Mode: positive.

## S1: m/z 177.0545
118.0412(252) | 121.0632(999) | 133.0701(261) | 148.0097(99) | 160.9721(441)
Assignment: The ion is C10H9O3+. Some main peaks are unassigned, so the spectrum may be mixed. Eluted at 4.8 min.

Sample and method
Instrument: maXis
Sample metadata: method: Bruker maXis qTOF, positive ESI, C18 reversed phase LC-MS/MS; material: natural product library compound MLS000876964; run type: standard
Title: NIH Natural Products Library
